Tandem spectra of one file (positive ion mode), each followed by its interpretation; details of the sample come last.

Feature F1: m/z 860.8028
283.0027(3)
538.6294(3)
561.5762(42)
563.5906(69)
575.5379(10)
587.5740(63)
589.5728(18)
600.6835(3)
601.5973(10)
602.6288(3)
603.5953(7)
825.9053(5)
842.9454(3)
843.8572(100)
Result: Ion formula probably C55H106NO5+. A better scan would help confirm this. Some main peaks are unassigned, so the spectrum may be mixed. It comes off at 69.9 min.

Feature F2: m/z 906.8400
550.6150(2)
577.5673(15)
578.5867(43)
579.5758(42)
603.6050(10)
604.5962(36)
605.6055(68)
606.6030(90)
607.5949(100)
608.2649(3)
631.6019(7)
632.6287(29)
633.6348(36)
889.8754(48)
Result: Ion formula probably C57H110NO6+. The selected precursor is its M+2 isotope peak. It comes off at 70.0 min.

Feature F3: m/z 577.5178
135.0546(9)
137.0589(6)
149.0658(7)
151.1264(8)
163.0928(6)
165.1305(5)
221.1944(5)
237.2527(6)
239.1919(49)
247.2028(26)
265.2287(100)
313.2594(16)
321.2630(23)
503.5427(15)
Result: Ion formula C37H69O4+; adduct and structure open. A better scan would help confirm this. Some main peaks are unassigned, so the spectrum may be mixed. It comes off at 70.0 min.

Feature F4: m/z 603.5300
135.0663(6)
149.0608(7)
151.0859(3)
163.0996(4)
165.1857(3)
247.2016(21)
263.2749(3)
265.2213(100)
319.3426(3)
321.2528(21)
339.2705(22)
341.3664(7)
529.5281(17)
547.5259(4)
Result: Ion formula probably C39H71O4+. A better scan would help confirm this. Some main peaks are unassigned, so the spectrum may be mixed. It comes off at 70.0 min.

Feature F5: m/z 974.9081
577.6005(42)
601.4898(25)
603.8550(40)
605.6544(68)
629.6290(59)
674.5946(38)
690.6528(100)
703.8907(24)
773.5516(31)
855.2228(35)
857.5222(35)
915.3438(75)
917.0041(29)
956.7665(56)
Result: Ion formula probably C62H120NO6+. It comes off at 70.2 min.

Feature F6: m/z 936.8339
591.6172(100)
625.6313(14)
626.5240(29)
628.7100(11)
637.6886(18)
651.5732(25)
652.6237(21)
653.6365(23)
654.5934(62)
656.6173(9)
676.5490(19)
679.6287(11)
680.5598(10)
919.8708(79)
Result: Ion formula probably C61H110NO5+. A better scan would help confirm this. It comes off at 70.3 min.

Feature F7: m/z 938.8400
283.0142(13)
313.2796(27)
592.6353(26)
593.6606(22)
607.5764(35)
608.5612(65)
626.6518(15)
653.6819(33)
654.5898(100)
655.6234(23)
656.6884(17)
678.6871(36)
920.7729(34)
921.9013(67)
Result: Ion formula probably C61H110NO5+. The selected precursor is its M+2 isotope peak. It comes off at 70.3 min.

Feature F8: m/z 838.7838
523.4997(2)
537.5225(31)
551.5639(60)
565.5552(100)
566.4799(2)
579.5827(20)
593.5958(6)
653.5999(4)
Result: Ion formula probably C52H104NO6+. It comes off at 70.5 min.
Peak formulas, by exact mass: 565.5552: C37H73O3+; 537.5225: C35H69O3+

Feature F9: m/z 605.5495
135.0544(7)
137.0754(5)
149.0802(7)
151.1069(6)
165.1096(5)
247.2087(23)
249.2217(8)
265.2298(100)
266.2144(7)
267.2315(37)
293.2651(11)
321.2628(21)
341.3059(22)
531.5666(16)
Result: Ion formula probably C39H73O4+. It comes off at 70.6 min.

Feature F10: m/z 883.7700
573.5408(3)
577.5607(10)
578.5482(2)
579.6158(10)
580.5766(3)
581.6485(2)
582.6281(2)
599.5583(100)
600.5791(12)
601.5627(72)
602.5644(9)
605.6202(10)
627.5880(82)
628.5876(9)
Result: Ion formula C55H104NaO6+; adduct and structure open. A better scan would help confirm this. It comes off at 70.6 min.

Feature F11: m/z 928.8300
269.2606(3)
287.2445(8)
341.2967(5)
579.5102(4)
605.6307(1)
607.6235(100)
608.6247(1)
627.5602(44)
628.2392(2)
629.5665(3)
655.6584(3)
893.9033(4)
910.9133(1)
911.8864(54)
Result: Ion formula probably C59H110NO6+. Likely class: Glycerolipids. It comes off at 70.6 min.
Peak formulas, by exact mass: 627.5602: C41H73NO3+•

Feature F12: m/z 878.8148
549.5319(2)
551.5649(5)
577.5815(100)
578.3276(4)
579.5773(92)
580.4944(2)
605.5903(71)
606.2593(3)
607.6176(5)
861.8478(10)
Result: Ion formula C55H108NO6+; adduct and structure open. A better scan would help confirm this. It comes off at 70.7 min.

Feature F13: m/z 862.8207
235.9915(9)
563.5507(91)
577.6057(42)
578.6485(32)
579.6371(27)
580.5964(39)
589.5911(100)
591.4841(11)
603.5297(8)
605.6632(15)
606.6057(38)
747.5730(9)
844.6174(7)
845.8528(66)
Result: Ion formula probably C55H108NO5+. It comes off at 70.7 min.

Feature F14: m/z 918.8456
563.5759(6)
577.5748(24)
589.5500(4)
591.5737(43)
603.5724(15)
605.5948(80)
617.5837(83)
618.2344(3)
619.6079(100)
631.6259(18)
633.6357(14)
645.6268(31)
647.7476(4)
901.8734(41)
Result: Ion formula probably C58H112NO6+. It comes off at 70.8 min.

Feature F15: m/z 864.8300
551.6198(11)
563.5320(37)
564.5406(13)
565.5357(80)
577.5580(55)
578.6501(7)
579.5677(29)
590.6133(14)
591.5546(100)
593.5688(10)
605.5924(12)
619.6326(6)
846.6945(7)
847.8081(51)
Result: Ion formula probably C55H108NO5+. The selected precursor is its M+2 isotope peak. It comes off at 70.9 min.

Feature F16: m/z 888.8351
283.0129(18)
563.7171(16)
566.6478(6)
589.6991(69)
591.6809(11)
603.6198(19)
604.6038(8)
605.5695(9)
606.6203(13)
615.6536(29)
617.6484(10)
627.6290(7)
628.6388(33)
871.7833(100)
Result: Ion formula probably C57H110NO5+. It comes off at 70.9 min.

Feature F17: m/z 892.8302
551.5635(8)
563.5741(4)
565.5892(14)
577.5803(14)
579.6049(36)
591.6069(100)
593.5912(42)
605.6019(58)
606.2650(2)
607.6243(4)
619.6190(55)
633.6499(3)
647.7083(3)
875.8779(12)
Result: Ion formula probably C56H110NO6+. It comes off at 71.0 min.

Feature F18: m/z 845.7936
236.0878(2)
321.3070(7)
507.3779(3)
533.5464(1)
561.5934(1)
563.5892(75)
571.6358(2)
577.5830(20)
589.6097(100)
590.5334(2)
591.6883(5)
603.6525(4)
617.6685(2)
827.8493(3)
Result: Ion formula probably C55H105O5+. A better scan would help confirm this. It comes off at 71.0 min.

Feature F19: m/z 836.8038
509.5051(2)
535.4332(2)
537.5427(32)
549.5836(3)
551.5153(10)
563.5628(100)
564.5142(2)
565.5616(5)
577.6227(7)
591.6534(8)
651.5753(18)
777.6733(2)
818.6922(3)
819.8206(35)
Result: Ion formula probably C53H106NO5+. A better scan would help confirm this. It comes off at 71.0 min.

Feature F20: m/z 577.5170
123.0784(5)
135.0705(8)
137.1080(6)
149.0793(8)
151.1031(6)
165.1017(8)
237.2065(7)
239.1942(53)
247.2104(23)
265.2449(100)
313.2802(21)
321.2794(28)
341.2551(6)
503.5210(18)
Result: Ion formula probably C37H69O4+. A better scan would help confirm this. It comes off at 71.1 min.

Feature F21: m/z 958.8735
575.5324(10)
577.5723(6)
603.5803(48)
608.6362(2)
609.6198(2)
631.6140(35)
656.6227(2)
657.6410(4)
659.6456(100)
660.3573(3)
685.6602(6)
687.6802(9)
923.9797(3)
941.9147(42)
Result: Ion formula C61H116NO6+; adduct and structure open. A better scan would help confirm this. It comes off at 71.1 min.

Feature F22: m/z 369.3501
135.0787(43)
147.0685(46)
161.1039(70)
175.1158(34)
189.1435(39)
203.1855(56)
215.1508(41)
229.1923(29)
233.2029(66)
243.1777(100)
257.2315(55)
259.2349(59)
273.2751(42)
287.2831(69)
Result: Ion formula C27H45+; adduct and structure open. A better scan would help confirm this. Some main peaks are unassigned, so the spectrum may be mixed. It comes off at 71.1 min.

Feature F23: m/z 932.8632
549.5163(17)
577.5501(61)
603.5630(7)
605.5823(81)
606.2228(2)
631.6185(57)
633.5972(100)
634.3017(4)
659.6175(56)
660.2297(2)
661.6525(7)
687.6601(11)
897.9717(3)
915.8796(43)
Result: Ion formula C59H114NO6+; adduct and structure open. A better scan would help confirm this. It comes off at 71.2 min.

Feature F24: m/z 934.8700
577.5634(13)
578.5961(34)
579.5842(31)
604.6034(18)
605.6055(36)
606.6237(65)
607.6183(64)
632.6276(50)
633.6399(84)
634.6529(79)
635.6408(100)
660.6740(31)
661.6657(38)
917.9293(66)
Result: Ion formula probably C59H114NO6+. The selected precursor is its M+2 isotope peak. It comes off at 71.3 min.

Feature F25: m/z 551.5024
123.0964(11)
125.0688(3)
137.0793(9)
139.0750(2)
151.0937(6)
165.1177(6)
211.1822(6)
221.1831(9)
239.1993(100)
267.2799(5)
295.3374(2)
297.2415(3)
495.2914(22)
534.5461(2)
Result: Ion formula C35H67O4+; adduct and structure open. Likely class: Glycerolipids. A better scan would help confirm this. It comes off at 71.3 min.
Peak formulas, by exact mass: 239.1993: C15H27O2+

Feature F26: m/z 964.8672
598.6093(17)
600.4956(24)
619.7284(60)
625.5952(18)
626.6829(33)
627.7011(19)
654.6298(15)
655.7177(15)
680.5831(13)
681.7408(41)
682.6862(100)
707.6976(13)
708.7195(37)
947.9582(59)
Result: Ion formula probably C63H114NO5+. It comes off at 71.4 min.

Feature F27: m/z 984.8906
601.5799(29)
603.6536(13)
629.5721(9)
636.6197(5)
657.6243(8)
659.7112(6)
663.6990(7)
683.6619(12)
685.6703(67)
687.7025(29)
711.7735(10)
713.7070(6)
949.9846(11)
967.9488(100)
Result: Ion formula probably C63H118NO6+. It comes off at 71.4 min.

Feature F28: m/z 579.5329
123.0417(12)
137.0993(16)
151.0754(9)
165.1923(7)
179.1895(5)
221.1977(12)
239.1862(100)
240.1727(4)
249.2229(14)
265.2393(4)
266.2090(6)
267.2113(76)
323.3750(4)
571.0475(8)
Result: Ion formula C37H71O4+; adduct and structure open. A better scan would help confirm this. It comes off at 71.4 min.

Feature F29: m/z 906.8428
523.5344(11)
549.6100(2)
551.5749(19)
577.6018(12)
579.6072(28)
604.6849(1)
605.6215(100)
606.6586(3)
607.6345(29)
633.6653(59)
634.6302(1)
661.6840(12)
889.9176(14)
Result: Ion formula probably C57H112NO6+. A better scan would help confirm this. It comes off at 71.5 min.
Peak formulas, by exact mass: 661.6840: C45H89O2+; 605.6215: C41H81O2+; 579.6072: C39H79O2+; 551.5749: C37H75O2+

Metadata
Organism: Homo sapiens
MS platform: LTQ Orbitrap Velos
Preparation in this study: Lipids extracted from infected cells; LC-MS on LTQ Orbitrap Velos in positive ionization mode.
Strain: 2B4
Time: 0 h post-infection
Material: cells
Method: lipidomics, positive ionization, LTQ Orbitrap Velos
Dose: MOI 5
Treatment: mock infection
Data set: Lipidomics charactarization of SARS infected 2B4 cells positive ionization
Tags: proteomics
Accession: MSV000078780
